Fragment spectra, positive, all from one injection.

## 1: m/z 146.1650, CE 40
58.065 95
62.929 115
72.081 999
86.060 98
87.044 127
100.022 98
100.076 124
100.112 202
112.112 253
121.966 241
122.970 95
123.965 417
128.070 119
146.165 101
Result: Likely spermidine, NCCCCNCCCN or a close isomer (C7H19N3, [M+H]+). The spectrum may be mixed. It comes off at 6.9 min.

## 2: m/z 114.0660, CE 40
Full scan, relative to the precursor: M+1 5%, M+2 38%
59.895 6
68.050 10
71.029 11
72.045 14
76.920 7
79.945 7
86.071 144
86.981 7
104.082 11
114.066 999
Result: [M+H]+ of C4H7N3O; best candidate, uncertain: Creatinine, CN1CC(=O)NC1=N. It comes off at 6.9 min.
Peaks: m/z 114.066 C4H8N3O+ precursor; m/z 86.071 C3H8N3+ loss of CO; m/z 72.045 C3H6NO+ loss of CH2N2
Ranked candidates: Creatinine, CN1CC(=O)NC1=N as [M+H]+ (63%); Creatine, CN(CC(=O)O)C(=N)N as [M+H-H2O]+ (3%); other (34%)

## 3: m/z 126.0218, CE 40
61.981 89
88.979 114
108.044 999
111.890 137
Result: Best ion formula, uncertain: C2H8NO3S+. The spectrum may be mixed. It comes off at 6.9 min.

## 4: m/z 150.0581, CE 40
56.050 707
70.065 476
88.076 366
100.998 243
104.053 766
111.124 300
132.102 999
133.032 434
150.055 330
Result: Likely Methionine, CSCCC(N)C(=O)O (C5H11NO2S, [M+H]+). Class: Carboxylic acids and derivatives. The spectrum may be mixed. It comes off at 6.9 min.
Peaks: m/z 133.032 C5H9O2S+ loss of NH3; m/z 104.053 C4H10NS+ loss of CH2O2; m/z 88.076 C4H10NO+ loss of CH2OS; m/z 70.065 C4H8N+ loss of CH4O2S; m/z 56.050 C3H6N+ loss of C2H6O2S
Ranked candidates for C5H11NO2S [M+H]+: Methionine, CSCCC(N)C(=O)O (81%); other (19%)

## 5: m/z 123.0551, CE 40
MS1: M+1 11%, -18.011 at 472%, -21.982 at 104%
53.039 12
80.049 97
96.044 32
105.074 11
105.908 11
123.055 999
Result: C6H7N2O+; most likely C6H6N2O as [M+H]+. No structure assigned. It comes off at 6.9 min.
Peaks: m/z 123.055 C6H7N2O+ precursor; m/z 96.044 C5H6NO+ loss of HCN; m/z 80.049 C5H6N+ loss of HNCO; m/z 53.039 C4H5+ loss of C2H2N2O
Ranked candidates for C6H6N2O [M+H]+: Nicotinamide, NC(=O)c1cccnc1 (48%); Isonicotinamide, NC(=O)c1ccncc1 (27%); other (25%)

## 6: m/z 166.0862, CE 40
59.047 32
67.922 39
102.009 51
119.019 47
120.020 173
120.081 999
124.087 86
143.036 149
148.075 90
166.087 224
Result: Likely Phenylalanine, NC(Cc1ccccc1)C(=O)O or a close isomer (C9H11NO2, [M+H]+). The spectrum may be mixed. It comes off at 6.9 min.
Peaks: m/z 166.087 C9H12NO2+ precursor; m/z 148.075 C9H10NO+ loss of H2O; m/z 120.081 C8H10N+ loss of CH2O2; m/z 120.020 C7H4O2+•
Ranked candidates for C9H11NO2 [M+H]+: Phenylalanine, NC(Cc1ccccc1)C(=O)O (45%); other (55%)

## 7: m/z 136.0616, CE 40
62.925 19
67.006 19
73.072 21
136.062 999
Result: Best ion formula, uncertain: C5H6N5+. It comes off at 7.0 min.

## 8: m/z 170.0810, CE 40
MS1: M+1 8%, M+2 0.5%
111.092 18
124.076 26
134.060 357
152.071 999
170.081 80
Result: Likely pyridoxine, Cc1ncc(CO)c(CO)c1O or a close isomer (C8H11NO3, [M+H]+). It comes off at 7.0 min.
Peaks: m/z 170.081 C8H12NO3+ precursor; m/z 152.071 C8H10NO2+ loss of H2O; m/z 134.060 C8H8NO+ loss of 2 H2O
Ranked candidates for C8H11NO3 [M+H]+: pyridoxine, Cc1ncc(CO)c(CO)c1O (46%); other (54%)

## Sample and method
Organism: Mus musculus
Mass spectrometer: Thermo Q Exactive Plus Orbitrap
Preparation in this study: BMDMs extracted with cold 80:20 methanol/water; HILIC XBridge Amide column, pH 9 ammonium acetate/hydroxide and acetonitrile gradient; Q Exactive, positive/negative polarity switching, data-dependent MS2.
Treatment: IL-4
Genotype: wild type
Material: bone marrow-derived macrophages
Time: 16 hours
Dose: 20 ng/mL
Title: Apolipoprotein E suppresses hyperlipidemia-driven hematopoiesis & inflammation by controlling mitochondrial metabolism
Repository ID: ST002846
